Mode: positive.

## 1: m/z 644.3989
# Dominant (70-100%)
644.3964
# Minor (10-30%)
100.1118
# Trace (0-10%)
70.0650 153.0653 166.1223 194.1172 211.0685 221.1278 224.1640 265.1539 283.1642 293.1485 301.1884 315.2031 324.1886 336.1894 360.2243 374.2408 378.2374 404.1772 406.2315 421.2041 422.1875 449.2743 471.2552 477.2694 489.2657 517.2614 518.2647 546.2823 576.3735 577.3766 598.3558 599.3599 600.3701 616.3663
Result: Precursor loses C2H4 to 616.3663, C2H6O to 598.3558. Fragments with one fitting formula: 166.1223 C10H16NO+, 153.0653 C7H9N2O2+, 100.1118 C6H14N+, 70.0650 C4H8N+. No confident formula. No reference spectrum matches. It comes off at 372 s.

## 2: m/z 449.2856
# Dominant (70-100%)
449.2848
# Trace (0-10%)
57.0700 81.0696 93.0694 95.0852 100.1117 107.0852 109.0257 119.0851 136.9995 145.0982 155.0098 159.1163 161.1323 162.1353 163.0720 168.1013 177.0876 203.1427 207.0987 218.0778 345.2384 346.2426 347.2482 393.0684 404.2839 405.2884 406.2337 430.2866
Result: Ion formula probably C24H42NaO6+. Another ion of the same compound would help confirm this. It comes off at 387 s.

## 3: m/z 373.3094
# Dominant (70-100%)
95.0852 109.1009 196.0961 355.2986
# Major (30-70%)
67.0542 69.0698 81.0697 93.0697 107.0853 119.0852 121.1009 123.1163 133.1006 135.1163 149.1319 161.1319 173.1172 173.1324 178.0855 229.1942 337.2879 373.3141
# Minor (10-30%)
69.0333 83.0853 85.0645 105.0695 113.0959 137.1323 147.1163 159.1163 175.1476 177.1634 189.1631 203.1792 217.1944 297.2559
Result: Precursor loses H2O to 355.2986, 2 H2O to 337.2879. Fragments with one fitting formula: 173.1324 C13H17+, 173.1172 C9H17O3+, 161.1319 C12H17+, 159.1163 C12H15+, 149.1319 C11H17+, 147.1163 C11H15+, 137.1323 C10H17+, 135.1163 C10H15+, 133.1006 C10H13+, 123.1163 C9H15+, 121.1009 C9H13+, 119.0852 C9H11+, 113.0959 C7H13O+, 109.1009 C8H13+, 107.0853 C8H11+, 105.0695 C8H9+, 95.0852 C7H11+, 93.0697 C7H9+, 85.0645 C5H9O+, 83.0853 C6H11+, 81.0697 C6H9+, 69.0698 C5H9+, 69.0333 C4H5O+, 67.0542 C5H7+. No confident formula. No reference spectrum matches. It comes off at 442 s.

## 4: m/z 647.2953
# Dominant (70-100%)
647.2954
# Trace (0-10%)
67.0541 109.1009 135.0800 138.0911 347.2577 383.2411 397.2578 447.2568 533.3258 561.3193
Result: The ion is C39H44NaO7+. Another ion of the same compound would help confirm this. It comes off at 455 s.

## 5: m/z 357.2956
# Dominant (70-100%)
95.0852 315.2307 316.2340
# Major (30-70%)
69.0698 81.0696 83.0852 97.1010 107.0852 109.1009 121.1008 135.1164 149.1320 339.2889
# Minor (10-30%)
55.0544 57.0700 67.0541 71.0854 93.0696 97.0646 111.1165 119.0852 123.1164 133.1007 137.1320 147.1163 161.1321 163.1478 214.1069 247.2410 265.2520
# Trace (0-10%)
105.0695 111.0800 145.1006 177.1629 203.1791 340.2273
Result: Fragments with one fitting formula: 149.1320 C11H17+, 147.1163 C11H15+, 145.1006 C11H13+, 137.1320 C10H17+, 135.1164 C10H15+, 133.1007 C10H13+, 123.1164 C9H15+, 121.1008 C9H13+, 119.0852 C9H11+, 111.1165 C8H15+, 111.0800 C7H11O+, 109.1009 C8H13+, 107.0852 C8H11+, 105.0695 C8H9+, 97.1010 C7H13+, 97.0646 C6H9O+, 95.0852 C7H11+, 93.0696 C7H9+, 83.0852 C6H11+, 81.0696 C6H9+, 71.0854 C5H11+, 69.0698 C5H9+, 67.0541 C5H7+, 57.0700 C4H9+, 55.0544 C4H7+. No confident formula. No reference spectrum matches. It comes off at 481 s.

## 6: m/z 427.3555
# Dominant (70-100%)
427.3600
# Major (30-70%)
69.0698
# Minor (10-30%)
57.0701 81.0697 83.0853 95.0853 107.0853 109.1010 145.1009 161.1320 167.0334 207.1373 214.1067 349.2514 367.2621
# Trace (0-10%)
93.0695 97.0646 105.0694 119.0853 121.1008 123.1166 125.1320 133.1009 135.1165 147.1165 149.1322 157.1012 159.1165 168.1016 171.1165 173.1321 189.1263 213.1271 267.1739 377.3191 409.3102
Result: Fragments with one fitting formula: 173.1321 C13H17+, 171.1165 C13H15+, 168.1016 C9H14NO2+, 161.1320 C12H17+, 159.1165 C12H15+, 157.1012 C12H13+, 149.1322 C11H17+, 147.1165 C11H15+, 145.1009 C11H13+, 135.1165 C10H15+, 133.1009 C10H13+, 125.1320 C9H17+, 123.1166 C9H15+, 121.1008 C9H13+, 119.0853 C9H11+, 109.1010 C8H13+, 107.0853 C8H11+, 105.0694 C8H9+, 97.0646 C6H9O+, 95.0853 C7H11+, 93.0695 C7H9+, 83.0853 C6H11+, 81.0697 C6H9+, 69.0698 C5H9+, 57.0701 C4H9+. No confident formula. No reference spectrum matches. It comes off at 528 s.

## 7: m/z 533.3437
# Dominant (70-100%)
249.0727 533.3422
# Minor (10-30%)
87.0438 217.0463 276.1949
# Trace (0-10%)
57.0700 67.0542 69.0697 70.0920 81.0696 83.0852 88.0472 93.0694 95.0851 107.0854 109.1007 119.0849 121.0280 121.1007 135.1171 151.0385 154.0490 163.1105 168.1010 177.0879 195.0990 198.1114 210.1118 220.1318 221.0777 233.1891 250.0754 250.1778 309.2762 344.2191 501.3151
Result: Fragments with one fitting formula: 154.0490 C7H8NO3+, 95.0851 C7H11+, 87.0438 C4H7O2+, 81.0696 C6H9+, 69.0697 C5H9+. No confident formula. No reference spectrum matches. It comes off at 543 s.

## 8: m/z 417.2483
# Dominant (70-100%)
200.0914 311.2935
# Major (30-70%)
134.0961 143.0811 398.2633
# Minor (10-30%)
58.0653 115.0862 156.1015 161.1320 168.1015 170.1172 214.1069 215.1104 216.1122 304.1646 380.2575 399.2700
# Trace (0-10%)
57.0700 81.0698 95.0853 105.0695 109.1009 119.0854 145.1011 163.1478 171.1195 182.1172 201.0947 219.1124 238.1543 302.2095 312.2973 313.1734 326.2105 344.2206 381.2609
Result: C22H33N4O4+; most likely C22H32N4O4 as [M+H]+. No structure assigned. Class: Carboxylic acids and derivatives. It comes off at 548 s.
Ranked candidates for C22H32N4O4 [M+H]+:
11% CC(C)CC1N=C(O)C(C)N(C)C(=O)CN=C(O)C(Cc2ccccc2)N(C)C1=O
89% none of these
Fragment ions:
57.0700 C4H9+
58.0653 C3H8N+
81.0698 C6H9+
95.0853 C7H11+
105.0695 C8H9+
109.1009 C8H13+
115.0862 C5H11N2O+
119.0854 C9H11+
134.0961 C9H12N+
143.0811 C6H11N2O2+
145.1011 C11H13+
156.1015 C8H14NO2+
161.1320 C12H17+
163.1478 C12H19+
168.1015 C9H14NO2+
170.1172 C9H16NO2+
182.1172 C10H16NO2+
200.0914 C9H14NO4+
214.1069 C10H16NO4+
216.1122 C12H14N3O+
219.1124 C12H15N2O2+ (C10H18N2O2 lost)
238.1543 C12H20N3O2+ (C10H13NO2 lost)
304.1646 C16H22N3O3+ (C6H11NO lost)
326.2105 C21H28NO2+ (CH5N3O2 lost)
344.2206 C21H30NO3+ (CH3N3O lost)

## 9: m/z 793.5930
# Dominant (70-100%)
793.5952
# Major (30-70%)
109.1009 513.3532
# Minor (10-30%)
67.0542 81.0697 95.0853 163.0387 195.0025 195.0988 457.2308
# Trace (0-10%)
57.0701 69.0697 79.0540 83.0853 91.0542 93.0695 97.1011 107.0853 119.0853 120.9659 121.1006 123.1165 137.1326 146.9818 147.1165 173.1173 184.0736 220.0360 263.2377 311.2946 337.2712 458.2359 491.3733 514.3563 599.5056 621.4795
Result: Ion formula probably C48H82NaO7+. It comes off at 576 s.
Fragment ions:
57.0701 C4H9+
67.0542 C5H7+
69.0697 C5H9+
79.0540 C6H7+
81.0697 C6H9+
83.0853 C6H11+
91.0542 C7H7+
93.0695 C7H9+
95.0853 C7H11+
97.1011 C7H13+
107.0853 C8H11+
109.1009 C8H13+
119.0853 C9H11+
121.1006 C9H13+
123.1165 C9H15+
137.1326 C10H17+
147.1165 C11H15+
163.0387 C9H7O3+
173.1173 C9H17O3+
195.0988 C9H16NaO3+
220.0360 C11H8O5+•
311.2946 C20H39O2+
337.2712 C19H38NaO3+
491.3733 C30H51O5+
513.3532 C30H50NaO5+
793.5952 C48H82NaO7+ precursor

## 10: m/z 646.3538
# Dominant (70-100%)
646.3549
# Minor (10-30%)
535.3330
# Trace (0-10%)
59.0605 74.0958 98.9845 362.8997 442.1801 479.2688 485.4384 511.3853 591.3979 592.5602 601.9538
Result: Fragments with one fitting formula: 74.0958 C4H12N+, 59.0605 C2H7N2+. No confident formula. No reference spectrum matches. It comes off at 646 s.

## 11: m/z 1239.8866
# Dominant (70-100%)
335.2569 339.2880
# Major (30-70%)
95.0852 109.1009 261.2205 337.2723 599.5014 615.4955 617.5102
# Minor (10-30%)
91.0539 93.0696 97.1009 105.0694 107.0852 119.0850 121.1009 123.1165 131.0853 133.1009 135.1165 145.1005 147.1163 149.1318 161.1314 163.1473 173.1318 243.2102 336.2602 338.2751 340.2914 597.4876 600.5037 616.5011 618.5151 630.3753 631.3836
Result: Fragments with one fitting formula: 173.1318 C13H17+, 163.1473 C12H19+, 149.1318 C11H17+, 147.1163 C11H15+, 145.1005 C11H13+, 135.1165 C10H15+, 133.1009 C10H13+, 131.0853 C10H11+, 123.1165 C9H15+, 121.1009 C9H13+, 119.0850 C9H11+, 109.1009 C8H13+, 107.0852 C8H11+, 105.0694 C8H9+, 97.1009 C7H13+, 95.0852 C7H11+, 93.0696 C7H9+, 91.0539 C7H7+. No confident formula. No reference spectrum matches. It comes off at 680 s.

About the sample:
Sample origin: Alternaria
Mass spectrometer: Q Exactive
Extract: ethyl acetate
Material: fungal culture extract
Method: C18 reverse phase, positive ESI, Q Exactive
Time: 3 weeks
Project: Chemical and Genetic Fungal Diversity
